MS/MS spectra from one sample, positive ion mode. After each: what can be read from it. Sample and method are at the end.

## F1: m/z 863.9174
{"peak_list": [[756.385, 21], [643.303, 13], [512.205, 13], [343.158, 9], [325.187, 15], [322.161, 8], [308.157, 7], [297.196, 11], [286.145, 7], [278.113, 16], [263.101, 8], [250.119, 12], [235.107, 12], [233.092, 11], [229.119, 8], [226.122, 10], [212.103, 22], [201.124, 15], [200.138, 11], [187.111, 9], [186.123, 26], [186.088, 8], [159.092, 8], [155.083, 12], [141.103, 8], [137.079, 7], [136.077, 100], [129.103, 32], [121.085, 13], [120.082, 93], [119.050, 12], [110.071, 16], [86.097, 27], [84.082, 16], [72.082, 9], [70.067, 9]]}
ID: Small ions: 159.092 C10H11N2+, 141.103 C7H13N2O+, 136.077 C8H10NO+, 129.103 C6H13N2O+, 120.082 C8H10N+, 110.071 C5H8N3+, 86.097 C5H12N+, 84.082 C5H10N+, 72.082 C4H10N+. Possible markers: 136.077 (tyrosine immonium), 120.082 (phenylalanine immonium), 110.071 (histidine immonium). Eluted at 279 s.

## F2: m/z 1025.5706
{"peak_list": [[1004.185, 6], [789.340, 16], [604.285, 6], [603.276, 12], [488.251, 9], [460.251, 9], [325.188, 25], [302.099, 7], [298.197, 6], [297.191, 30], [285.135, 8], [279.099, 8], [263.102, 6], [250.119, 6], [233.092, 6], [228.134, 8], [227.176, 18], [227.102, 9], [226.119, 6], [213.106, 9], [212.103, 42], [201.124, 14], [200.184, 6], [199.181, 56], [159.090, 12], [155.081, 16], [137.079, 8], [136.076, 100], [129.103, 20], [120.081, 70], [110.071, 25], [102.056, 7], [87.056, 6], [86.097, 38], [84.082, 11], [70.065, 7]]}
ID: Small ions: 129.103 C6H13N2O+, 120.081 C8H10N+, 110.071 C5H8N3+, 102.056 C4H8NO2+, 87.056 C3H7N2O+, 86.097 C5H12N+, 70.065 C4H8N+. Possible markers: 120.081 (phenylalanine immonium), 110.071 (histidine immonium), 86.097 (leucine or isoleucine immonium). Eluted at 281 s.

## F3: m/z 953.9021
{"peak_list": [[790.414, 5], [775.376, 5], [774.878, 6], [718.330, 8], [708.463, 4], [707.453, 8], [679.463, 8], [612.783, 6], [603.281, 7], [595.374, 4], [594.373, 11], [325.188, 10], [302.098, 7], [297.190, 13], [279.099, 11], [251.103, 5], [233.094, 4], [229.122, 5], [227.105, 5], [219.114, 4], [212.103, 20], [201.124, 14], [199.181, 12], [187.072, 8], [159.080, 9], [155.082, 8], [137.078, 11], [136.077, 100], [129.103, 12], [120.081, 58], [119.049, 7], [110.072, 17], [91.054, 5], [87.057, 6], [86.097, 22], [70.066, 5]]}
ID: Small ions: 136.077 C8H10NO+, 129.103 C6H13N2O+, 120.081 C8H10N+, 110.072 C5H8N3+, 86.097 C5H12N+. Possible markers: 136.077 (tyrosine immonium), 120.081 (phenylalanine immonium), 110.072 (histidine immonium). Eluted at 283 s.

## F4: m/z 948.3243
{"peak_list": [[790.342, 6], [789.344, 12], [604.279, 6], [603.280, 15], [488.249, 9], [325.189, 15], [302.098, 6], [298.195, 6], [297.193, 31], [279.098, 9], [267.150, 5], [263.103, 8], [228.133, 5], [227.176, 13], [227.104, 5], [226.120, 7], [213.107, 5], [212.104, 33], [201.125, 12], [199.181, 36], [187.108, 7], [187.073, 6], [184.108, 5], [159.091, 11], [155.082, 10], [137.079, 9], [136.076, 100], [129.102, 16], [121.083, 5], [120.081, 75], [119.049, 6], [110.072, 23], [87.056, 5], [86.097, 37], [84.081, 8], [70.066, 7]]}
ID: Small ions: 155.082 C7H11N2O2+, 136.076 C8H10NO+, 120.081 C8H10N+, 87.056 C3H7N2O+, 86.097 C5H12N+, 84.081 C5H10N+, 70.066 C4H8N+. Possible markers: 136.076 (tyrosine immonium), 120.081 (phenylalanine immonium), 86.097 (leucine or isoleucine immonium). Eluted at 283 s.

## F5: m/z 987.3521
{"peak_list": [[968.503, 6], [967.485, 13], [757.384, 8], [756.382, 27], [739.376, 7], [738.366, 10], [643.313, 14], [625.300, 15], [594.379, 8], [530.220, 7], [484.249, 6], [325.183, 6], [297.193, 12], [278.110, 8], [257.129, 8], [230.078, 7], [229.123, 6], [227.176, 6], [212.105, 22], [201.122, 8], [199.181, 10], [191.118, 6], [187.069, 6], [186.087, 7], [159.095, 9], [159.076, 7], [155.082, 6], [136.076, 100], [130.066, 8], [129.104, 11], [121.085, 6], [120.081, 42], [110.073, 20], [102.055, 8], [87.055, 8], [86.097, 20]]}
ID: Small ions: 130.066 C9H8N+, 120.081 C8H10N+, 102.055 C4H8NO2+, 87.055 C3H7N2O+, 86.097 C5H12N+. Possible markers: 120.081 (phenylalanine immonium), 86.097 (leucine or isoleucine immonium). Eluted at 284 s.

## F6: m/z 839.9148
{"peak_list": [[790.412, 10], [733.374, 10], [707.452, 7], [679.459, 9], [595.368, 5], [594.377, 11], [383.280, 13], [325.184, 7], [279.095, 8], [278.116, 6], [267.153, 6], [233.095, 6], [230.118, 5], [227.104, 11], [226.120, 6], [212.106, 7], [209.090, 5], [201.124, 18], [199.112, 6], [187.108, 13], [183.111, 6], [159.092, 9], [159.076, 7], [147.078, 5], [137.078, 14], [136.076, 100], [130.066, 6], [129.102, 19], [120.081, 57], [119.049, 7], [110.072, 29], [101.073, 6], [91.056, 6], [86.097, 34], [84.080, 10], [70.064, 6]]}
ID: Small ions: 130.066 C9H8N+, 120.081 C8H10N+, 110.072 C5H8N3+, 86.097 C5H12N+. Possible markers: 120.081 (phenylalanine immonium), 110.072 (histidine immonium), 86.097 (leucine or isoleucine immonium). Eluted at 285 s.

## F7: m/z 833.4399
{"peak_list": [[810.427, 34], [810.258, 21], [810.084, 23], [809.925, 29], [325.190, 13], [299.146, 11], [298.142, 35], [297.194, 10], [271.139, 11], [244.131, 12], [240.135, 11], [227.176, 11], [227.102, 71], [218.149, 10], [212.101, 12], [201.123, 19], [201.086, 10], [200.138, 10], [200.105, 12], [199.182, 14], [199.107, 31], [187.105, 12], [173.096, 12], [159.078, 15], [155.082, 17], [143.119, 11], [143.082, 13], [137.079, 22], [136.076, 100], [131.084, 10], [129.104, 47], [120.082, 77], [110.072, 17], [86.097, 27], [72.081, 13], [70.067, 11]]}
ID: Small ions: 155.082 C7H11N2O2+, 143.119 C7H15N2O+, 143.082 C6H11N2O2+, 129.104 C6H13N2O+, 120.082 C8H10N+, 110.072 C5H8N3+, 86.097 C5H12N+, 72.081 C4H10N+. Possible markers: 120.082 (phenylalanine immonium), 110.072 (histidine immonium), 86.097 (leucine or isoleucine immonium). Eluted at 287 s.

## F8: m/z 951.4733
{"peak_list": [[790.344, 5], [789.339, 11], [603.276, 14], [488.250, 7], [460.255, 6], [325.189, 16], [297.193, 22], [279.099, 8, "C13H15N2O5+"], [263.103, 6, "C13H15N2O4+"], [251.106, 5], [228.135, 5, "C10H18N3O3+"], [227.175, 15], [227.104, 5], [226.117, 5], [212.104, 28, "C9H14N3O3+"], [201.124, 12, "C9H17N2O3+"], [200.184, 6], [199.181, 39, "C11H23N2O+"], [187.110, 5], [187.072, 6, "C7H11N2O4+"], [159.093, 10, "C10H11N2+"], [155.081, 11, "C5H9N5O+•"], [143.119, 5, "C7H15N2O+"], [137.078, 11], [136.076, 100, "C8H10NO+"], [129.103, 15, "C6H13N2O+"], [121.086, 9], [120.081, 70, "C8H10N+"], [119.050, 8, "C8H7O+"], [110.072, 16, "C5H8N3+"], [103.054, 6, "C8H7+"], [102.055, 7, "C4H8NO2+"], [91.054, 7, "C7H7+"], [86.097, 28, "C5H12N+"], [84.044, 5, "C4H6NO+"], [70.066, 5, "C4H8N+"]]}
ID: Best ion formula, uncertain: C49H63N10O10+. Eluted at 288 s.

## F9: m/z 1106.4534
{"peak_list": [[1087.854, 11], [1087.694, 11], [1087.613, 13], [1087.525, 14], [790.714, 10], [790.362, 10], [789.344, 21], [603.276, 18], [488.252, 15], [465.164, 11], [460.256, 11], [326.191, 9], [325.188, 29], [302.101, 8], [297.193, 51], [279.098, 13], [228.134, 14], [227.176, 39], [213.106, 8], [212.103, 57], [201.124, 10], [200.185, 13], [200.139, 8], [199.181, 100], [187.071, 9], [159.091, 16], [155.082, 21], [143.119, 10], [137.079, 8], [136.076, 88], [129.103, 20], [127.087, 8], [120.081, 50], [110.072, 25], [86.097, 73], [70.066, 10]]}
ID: Small ions: 155.082 C7H11N2O2+, 143.119 C7H15N2O+, 120.081 C8H10N+, 110.072 C5H8N3+, 86.097 C5H12N+, 70.066 C4H8N+. Possible markers: 120.081 (phenylalanine immonium), 110.072 (histidine immonium), 86.097 (leucine or isoleucine immonium). Eluted at 289 s.

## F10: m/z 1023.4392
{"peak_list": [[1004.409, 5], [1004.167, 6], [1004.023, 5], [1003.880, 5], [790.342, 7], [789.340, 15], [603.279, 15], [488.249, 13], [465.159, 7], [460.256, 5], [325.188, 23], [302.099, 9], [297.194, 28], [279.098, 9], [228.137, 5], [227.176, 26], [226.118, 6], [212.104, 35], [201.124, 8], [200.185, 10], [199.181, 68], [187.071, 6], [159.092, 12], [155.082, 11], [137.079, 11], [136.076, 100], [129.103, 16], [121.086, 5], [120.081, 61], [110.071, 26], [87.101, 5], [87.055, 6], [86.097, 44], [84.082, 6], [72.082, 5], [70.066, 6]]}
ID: Small ions: 136.076 C8H10NO+, 129.103 C6H13N2O+, 120.081 C8H10N+, 110.071 C5H8N3+, 87.055 C3H7N2O+, 86.097 C5H12N+, 72.082 C4H10N+, 70.066 C4H8N+. Possible markers: 136.076 (tyrosine immonium), 120.081 (phenylalanine immonium), 110.071 (histidine immonium). Eluted at 290 s.

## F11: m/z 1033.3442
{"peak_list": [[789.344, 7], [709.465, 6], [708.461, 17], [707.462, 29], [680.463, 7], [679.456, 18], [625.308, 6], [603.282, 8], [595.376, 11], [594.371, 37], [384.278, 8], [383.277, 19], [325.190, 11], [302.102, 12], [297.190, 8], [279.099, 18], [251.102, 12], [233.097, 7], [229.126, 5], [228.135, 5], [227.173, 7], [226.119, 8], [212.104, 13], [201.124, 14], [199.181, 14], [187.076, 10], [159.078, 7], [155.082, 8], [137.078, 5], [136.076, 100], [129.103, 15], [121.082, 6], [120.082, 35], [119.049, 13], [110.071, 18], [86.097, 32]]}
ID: Small ions: 129.103 C6H13N2O+, 120.082 C8H10N+, 110.071 C5H8N3+, 86.097 C5H12N+. Possible markers: 120.082 (phenylalanine immonium), 110.071 (histidine immonium), 86.097 (leucine or isoleucine immonium). Eluted at 291 s.

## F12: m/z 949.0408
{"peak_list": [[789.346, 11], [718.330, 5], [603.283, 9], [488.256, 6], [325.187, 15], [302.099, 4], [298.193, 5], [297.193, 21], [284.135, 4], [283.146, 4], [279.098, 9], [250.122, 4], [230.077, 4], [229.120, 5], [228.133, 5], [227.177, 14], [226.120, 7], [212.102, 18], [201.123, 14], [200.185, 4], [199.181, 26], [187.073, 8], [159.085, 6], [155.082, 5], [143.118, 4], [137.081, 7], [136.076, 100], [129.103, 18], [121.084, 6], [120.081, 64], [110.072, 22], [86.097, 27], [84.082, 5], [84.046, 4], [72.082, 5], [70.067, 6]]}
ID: Small ions: 136.076 C8H10NO+, 129.103 C6H13N2O+, 120.081 C8H10N+, 110.072 C5H8N3+, 86.097 C5H12N+, 84.082 C5H10N+. Possible markers: 136.076 (tyrosine immonium), 120.081 (phenylalanine immonium), 110.072 (histidine immonium). Eluted at 295 s.

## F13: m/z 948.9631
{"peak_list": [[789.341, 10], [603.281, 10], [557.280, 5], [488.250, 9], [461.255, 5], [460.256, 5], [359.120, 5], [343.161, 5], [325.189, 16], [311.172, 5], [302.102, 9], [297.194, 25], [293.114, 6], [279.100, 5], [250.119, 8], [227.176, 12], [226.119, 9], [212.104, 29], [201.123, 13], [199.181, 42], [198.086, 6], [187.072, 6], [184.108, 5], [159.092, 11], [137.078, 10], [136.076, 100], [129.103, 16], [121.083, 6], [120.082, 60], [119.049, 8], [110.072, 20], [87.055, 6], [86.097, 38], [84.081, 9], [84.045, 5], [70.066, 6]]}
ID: Small ions: 120.082 C8H10N+, 110.072 C5H8N3+, 87.055 C3H7N2O+, 86.097 C5H12N+, 84.081 C5H10N+, 70.066 C4H8N+. Possible markers: 120.082 (phenylalanine immonium), 110.072 (histidine immonium), 86.097 (leucine or isoleucine immonium). Eluted at 300 s.

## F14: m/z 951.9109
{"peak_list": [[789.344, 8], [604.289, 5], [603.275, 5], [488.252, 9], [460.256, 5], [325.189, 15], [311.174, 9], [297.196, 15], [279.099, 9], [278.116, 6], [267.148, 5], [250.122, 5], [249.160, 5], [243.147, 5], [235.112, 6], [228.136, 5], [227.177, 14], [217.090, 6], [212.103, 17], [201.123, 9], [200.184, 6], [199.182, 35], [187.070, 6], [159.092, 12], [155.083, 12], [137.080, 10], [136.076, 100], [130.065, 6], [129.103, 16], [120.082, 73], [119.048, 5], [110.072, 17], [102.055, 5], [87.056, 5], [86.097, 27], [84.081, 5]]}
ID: Small ions: 159.092 C10H11N2+, 136.076 C8H10NO+, 130.065 C9H8N+, 129.103 C6H13N2O+, 120.082 C8H10N+, 110.072 C5H8N3+, 102.055 C4H8NO2+, 86.097 C5H12N+. Possible markers: 136.076 (tyrosine immonium), 120.082 (phenylalanine immonium), 110.072 (histidine immonium). Eluted at 306 s.

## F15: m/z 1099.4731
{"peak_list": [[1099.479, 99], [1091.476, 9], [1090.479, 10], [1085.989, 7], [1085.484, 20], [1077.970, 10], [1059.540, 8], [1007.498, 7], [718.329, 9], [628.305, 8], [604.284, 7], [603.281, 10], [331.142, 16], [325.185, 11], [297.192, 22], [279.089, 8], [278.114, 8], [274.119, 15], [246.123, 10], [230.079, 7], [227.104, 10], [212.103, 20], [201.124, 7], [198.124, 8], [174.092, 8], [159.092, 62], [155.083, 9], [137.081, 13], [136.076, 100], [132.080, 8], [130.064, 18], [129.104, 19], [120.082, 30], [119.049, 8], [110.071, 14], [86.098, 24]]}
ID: Small ions: 159.092 C10H11N2+, 120.082 C8H10N+, 110.071 C5H8N3+, 86.098 C5H12N+. Possible markers: 159.092 (tryptophan immonium), 120.082 (phenylalanine immonium), 86.098 (leucine or isoleucine immonium). Eluted at 306 s.

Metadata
Sample origin: Homo sapiens
MS platform: maXis
Preparation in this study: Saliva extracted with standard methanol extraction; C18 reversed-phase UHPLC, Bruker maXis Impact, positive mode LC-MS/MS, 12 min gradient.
This injection: extract: methanol; material: saliva; time: time point 3
Dataset: SEED - Saliva Metabolomics
